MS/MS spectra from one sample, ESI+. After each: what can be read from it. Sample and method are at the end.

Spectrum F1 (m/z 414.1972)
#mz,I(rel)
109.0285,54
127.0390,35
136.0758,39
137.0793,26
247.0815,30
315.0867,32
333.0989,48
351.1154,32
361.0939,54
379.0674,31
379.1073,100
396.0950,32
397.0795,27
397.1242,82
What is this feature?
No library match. No confident formula. Small ions: 136.0758 C8H10NO+, 127.0390 C6H7O3+, 109.0285 C6H5O2+. Often a marker: 136.0758 (tyrosine immonium); isomers are possible. tR 68 s.

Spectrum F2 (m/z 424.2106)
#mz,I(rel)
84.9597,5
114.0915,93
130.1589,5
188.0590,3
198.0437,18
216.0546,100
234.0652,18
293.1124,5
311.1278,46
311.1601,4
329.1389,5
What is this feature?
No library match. No confident formula. Small ions: 130.1589 C8H20N+, 114.0915 C6H12NO+. tR 162 s.

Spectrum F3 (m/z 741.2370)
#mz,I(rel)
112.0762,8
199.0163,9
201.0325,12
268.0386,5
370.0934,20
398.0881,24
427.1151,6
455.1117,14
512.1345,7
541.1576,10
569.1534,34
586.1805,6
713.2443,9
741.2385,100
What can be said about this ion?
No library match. No confident formula. Neutral losses: CO to 713.2443. Small ions: 112.0762 C6H10NO+. tR 186 s.

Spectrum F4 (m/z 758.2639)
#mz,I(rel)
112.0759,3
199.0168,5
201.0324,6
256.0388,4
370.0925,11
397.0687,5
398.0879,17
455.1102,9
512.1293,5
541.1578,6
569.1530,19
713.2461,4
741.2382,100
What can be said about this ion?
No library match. Tentative formulas, best first: C38H43ClF2N3O9+ (100% of fragment height); C37H43F2N3O10P+ (100% of fragment height). Neutral losses: NH3 to 741.2382. tR 187 s.

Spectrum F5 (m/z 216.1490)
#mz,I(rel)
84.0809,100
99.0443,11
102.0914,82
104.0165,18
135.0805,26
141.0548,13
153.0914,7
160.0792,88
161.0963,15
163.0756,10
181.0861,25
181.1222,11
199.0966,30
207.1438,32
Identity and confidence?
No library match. No confident formula. Small ions: 84.0809 C5H10N+. Often a marker: 84.0809 (lysine or pipecolate immonium); isomers are possible. tR 284 s.

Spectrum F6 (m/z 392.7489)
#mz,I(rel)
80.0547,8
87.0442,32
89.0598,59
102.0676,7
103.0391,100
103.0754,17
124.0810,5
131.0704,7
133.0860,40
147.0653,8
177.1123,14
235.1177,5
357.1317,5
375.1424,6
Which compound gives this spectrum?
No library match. No confident formula. Small ions: 147.0653 C6H11O4+, 133.0860 C6H13O3+, 131.0704 C6H11O3+, 103.0754 C5H11O2+, 103.0391 C4H7O3+, 89.0598 C4H9O2+, 87.0442 C4H7O2+. Often a marker: 133.0860 (polyethylene glycol unit), 89.0598 (polyethylene glycol unit); isomers are possible. tR 310 s.

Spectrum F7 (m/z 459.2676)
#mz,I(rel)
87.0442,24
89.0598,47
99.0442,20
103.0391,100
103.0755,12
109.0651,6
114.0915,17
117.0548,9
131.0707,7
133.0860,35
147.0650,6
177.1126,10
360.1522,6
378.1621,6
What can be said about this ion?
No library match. Tentative formulas, best first: C20H40N2NaO8+ (90% of fragment height). Small ions: 133.0860 C6H13O3+, 131.0707 C6H11O3+, 117.0548 C5H9O3+, 114.0915 C6H12NO+, 109.0651 C7H9O+, 103.0755 C5H11O2+, 103.0391 C4H7O3+, 99.0442 C5H7O2+, 89.0598 C4H9O2+, 87.0442 C4H7O2+. Often a marker: 133.0860 (polyethylene glycol unit), 89.0598 (polyethylene glycol unit); isomers are possible. tR 335 s.

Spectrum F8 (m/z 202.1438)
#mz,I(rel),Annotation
81.0701,10,C6H9+
83.0857,23,C6H11+
93.0699,12,C7H9+
96.0808,11,C6H10N+
97.0649,12,C6H9O+
107.0856,13,C8H11+ loss of C2H9NO3
111.0805,11,C7H11O+ loss of C3H9NO2
114.0914,100,C6H12NO+ loss of C4H8O2
121.1012,10,C9H13+ loss of CH7NO3
142.0864,85,C7H12NO2+ loss of C3H8O
149.1326,54,
160.0969,33,C7H14NO3+ loss of C3H6
167.1431,30,
184.1696,11,
What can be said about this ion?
Likely formula C10H19NO3 ([M+H]+, ion C10H20NO3+). (p = 0.86). tR 359 s.

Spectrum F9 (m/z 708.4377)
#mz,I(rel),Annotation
81.0701,11,C6H9+
87.0442,18,C4H7O2+
89.0598,94,C4H9O2+
99.0441,100,C5H7O2+
99.0805,22,C6H11O+
103.0390,6,C4H7O3+
117.0547,39,C5H9O3+
131.0703,5,C6H11O3+
133.0860,73,C6H13O3+
143.1068,11,C8H15O2+
161.0810,13,C7H13O4+
177.1123,17,C8H17O4+
187.1329,8,C10H19O3+
205.1073,7,C9H17O5+
Annotation?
Likely formula C31H62O16 ([M+NH4]+, ion C31H66NO16+). (p = 0.88). tR 360 s.

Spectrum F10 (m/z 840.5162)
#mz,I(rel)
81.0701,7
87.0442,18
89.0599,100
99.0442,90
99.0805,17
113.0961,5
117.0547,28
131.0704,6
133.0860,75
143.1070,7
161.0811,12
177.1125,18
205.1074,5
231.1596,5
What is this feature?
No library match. No confident formula. Small ions: 161.0811 C7H13O4+, 143.1070 C8H15O2+, 133.0860 C6H13O3+, 131.0704 C6H11O3+, 117.0547 C5H9O3+, 113.0961 C7H13O+, 99.0805 C6H11O+, 99.0442 C5H7O2+, 89.0599 C4H9O2+, 87.0442 C4H7O2+, 81.0701 C6H9+. Often a marker: 133.0860 (polyethylene glycol unit), 89.0599 (polyethylene glycol unit); isomers are possible. tR 377 s.

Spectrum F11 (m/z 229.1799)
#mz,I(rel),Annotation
79.0545,16,C6H7+
81.0701,57,C6H9+
99.0263,43,
107.0856,69,C8H11+
111.0264,20,
113.0420,35,
121.1012,19,C9H13+
123.1169,16,C9H15+
139.1118,23,C9H15O+ loss of C4H10O2
145.1013,77,C11H13+ loss of C2H12O3
175.1482,17,C13H19+ loss of 3 H2O
179.0890,100,
193.1588,58,C13H21O+ loss of 2 H2O
211.1693,60,C13H23O2+ loss of H2O
Annotation?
Likely formula C13H24O3 ([M+H]+, ion C13H25O3+). (p = 0.87). tR 427 s.

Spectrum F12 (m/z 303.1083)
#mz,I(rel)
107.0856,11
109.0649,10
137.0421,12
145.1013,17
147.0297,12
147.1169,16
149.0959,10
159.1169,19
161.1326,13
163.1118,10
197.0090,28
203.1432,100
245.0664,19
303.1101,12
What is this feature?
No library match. Tentative formulas, best first: C14H23O3S2+ (93% of fragment height). Small ions: 149.0959 C10H13O+, 109.0649 C7H9O+, 107.0856 C8H11+. tR 454 s.

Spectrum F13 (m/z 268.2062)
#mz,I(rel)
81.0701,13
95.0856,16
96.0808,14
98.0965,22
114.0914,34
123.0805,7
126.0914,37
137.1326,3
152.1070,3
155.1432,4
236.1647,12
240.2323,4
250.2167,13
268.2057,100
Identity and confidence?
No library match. No confident formula. Small ions: 137.1326 C10H17+, 98.0965 C6H12N+, 96.0808 C6H10N+, 95.0856 C7H11+, 81.0701 C6H9+. tR 538 s.

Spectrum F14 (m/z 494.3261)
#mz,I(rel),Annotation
81.0700,4,
95.0855,4,C7H11+
99.0442,7,C5H7O2+
107.0856,4,
115.0867,100,C5H11N2O+
155.0857,12,C12H11+
223.0751,6,
242.2838,4,
244.2638,4,
333.2903,4,C21H37N2O+
351.3011,11,C21H39N2O2+
369.3119,20,C21H41N2O3+
477.3000,6,C23H45N2O6S+ loss of NH3
494.3263,12,precursor
Which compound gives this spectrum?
Ion formula probably C23H48N3O6S+. Likely class: Carboxylic acids and derivatives. (p = 0.81). tR 569 s.

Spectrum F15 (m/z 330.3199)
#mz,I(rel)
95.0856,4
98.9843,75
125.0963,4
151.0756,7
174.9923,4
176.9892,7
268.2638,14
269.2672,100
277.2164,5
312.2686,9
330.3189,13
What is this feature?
The ion is C19H41N2O2+. The selected precursor is its M+1 isotope peak. tR 571 s.

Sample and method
Source given for the study: environmental samples
MS platform: Q Exactive
Study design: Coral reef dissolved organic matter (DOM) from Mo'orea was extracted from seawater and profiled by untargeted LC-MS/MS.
Method: Q Exactive LC-MS/MS, PPL extract
Material: seawater DOM (PPL extract)
Setting: coral reef, Mo'orea
Dataset: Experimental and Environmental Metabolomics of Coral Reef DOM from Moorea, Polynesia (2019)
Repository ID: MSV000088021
